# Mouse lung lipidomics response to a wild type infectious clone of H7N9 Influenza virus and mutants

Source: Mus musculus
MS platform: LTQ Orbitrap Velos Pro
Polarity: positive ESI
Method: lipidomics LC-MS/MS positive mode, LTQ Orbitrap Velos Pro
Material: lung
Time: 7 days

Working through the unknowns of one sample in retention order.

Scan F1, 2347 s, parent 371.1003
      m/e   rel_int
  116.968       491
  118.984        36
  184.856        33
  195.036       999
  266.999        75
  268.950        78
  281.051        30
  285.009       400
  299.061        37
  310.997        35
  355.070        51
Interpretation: Reads as siloxane background ion. This scan alone may not settle the call.

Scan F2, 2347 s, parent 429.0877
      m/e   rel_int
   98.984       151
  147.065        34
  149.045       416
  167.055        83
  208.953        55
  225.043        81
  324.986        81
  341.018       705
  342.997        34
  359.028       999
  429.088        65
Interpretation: Reads as siloxane background ion.

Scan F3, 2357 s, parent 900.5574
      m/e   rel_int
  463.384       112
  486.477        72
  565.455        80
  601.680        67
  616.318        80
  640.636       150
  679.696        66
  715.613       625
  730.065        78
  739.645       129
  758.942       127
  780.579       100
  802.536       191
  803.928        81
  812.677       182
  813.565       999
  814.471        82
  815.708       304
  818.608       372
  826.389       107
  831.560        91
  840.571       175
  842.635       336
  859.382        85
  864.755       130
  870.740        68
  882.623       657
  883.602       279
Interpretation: Best ion formula, uncertain: C47H83NO13P+.

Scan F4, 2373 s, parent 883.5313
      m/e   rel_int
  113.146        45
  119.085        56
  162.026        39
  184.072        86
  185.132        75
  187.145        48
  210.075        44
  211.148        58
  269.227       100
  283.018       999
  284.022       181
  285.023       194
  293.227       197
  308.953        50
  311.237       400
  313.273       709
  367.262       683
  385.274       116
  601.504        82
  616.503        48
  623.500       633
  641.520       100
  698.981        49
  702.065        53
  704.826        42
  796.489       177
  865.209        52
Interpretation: Ion formula C47H80O13P+; adduct and structure open. Likely class: Glycerophospholipids.
Peak formulas, by exact mass: 796.489 C43H73O11P+•; 601.504 C35H69O7+; 385.274 C25H37O3+; 313.273 C19H37O3+; 311.237 C22H31O+; 293.227 C22H29+; 269.227 C20H29+; 211.148 C16H19+; 185.132 C14H17+; 119.085 C9H11+

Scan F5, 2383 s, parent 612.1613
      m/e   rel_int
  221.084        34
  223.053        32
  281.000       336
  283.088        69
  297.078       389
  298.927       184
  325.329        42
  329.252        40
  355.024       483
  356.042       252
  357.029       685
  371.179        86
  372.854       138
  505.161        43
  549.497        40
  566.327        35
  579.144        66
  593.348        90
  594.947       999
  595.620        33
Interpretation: Reads as siloxane background ion. This scan alone may not settle the call.

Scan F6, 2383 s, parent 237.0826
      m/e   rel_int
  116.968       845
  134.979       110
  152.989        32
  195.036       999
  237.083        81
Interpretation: Probably not a sample metabolite as such: calcium adduct ion, CaC8H21O3S+.

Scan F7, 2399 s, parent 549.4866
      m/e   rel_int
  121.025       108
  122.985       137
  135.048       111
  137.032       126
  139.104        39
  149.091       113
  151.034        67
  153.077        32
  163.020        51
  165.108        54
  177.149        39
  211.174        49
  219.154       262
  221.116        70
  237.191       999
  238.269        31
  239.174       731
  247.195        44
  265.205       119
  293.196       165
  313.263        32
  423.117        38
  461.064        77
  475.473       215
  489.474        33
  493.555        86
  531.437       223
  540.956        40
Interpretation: Ion formula C35H65O4+; adduct and structure open. This scan alone may not settle the call.

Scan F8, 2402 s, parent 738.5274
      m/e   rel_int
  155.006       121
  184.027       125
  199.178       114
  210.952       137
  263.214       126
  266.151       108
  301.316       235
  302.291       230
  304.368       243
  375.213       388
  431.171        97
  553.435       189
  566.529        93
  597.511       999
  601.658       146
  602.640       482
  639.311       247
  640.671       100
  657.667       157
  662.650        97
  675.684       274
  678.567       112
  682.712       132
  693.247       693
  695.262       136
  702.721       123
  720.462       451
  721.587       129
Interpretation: Best ion formula, uncertain: C38H77NO10P+.

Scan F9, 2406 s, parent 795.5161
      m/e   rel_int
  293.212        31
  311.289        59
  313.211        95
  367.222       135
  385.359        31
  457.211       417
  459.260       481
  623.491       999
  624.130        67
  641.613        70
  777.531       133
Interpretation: Ion formula C44H76O10P+; adduct and structure open. This scan alone may not settle the call.

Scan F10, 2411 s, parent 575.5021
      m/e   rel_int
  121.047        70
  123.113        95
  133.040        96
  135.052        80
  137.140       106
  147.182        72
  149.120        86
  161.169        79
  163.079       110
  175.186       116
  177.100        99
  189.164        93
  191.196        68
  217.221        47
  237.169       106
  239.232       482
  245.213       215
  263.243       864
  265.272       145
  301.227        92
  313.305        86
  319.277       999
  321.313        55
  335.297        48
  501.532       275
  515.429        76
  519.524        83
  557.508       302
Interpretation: Best ion formula, uncertain: C37H67O4+.

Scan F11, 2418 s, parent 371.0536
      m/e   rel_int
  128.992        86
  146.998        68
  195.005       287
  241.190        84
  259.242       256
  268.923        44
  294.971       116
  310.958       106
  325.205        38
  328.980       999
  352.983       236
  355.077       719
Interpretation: Reads as metal adduct ion. This scan alone may not settle the call.

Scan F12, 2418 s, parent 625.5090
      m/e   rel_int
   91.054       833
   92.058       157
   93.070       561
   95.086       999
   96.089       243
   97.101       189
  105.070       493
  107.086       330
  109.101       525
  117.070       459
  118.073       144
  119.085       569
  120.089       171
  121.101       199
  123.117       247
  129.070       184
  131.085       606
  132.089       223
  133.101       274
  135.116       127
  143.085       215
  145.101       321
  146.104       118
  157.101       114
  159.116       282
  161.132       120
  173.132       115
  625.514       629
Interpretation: Best ion formula, uncertain: C41H67O4+.

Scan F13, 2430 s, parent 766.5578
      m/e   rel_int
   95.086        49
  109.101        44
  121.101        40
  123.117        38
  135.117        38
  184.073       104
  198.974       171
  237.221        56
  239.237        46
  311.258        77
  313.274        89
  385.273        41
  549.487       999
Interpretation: Best ion formula, uncertain: C40H81NO10P+.
Peak formulas, by exact mass: 549.487 C35H65O4+; 313.274 C19H37O3+; 311.258 C19H35O3+; 239.237 C16H31O+; 237.221 C16H29O+; 184.073 C5H15NO4P+; 109.101 C8H13+; 95.086 C7H11+

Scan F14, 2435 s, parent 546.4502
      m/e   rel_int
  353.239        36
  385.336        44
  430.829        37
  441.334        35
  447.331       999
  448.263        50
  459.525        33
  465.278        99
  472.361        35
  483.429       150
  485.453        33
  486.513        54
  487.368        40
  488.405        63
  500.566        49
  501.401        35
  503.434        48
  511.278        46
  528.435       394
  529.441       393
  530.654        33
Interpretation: Best ion formula, uncertain: C34H60NO4+.

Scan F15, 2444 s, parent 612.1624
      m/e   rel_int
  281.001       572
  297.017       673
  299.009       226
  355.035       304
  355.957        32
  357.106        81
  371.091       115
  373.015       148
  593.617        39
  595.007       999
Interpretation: Reads as siloxane background ion. This scan alone may not settle the call.

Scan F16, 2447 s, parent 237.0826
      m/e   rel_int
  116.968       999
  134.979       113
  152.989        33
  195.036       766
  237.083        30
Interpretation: Probably not a sample metabolite as such: calcium adduct ion, CaC8H21O3S+.

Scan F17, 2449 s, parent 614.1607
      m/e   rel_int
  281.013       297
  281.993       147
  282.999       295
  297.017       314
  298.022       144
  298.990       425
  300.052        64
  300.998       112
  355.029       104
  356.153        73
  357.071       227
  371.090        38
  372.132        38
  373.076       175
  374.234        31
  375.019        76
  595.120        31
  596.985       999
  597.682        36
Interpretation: Reads as siloxane background ion. This scan alone may not settle the call.

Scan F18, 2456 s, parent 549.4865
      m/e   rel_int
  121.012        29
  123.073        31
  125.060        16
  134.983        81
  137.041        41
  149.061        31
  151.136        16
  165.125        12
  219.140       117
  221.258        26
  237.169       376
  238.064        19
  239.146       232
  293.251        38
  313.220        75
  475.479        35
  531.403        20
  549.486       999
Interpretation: Ion formula C35H65O4+; adduct and structure open. This scan alone may not settle the call.

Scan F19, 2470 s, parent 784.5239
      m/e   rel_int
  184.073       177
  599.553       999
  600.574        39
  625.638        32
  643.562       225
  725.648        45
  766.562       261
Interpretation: Best ion formula, uncertain: C48H70N3O6+. Another ion of the same compound would help confirm this. Some main peaks are unassigned, so the spectrum may be mixed.
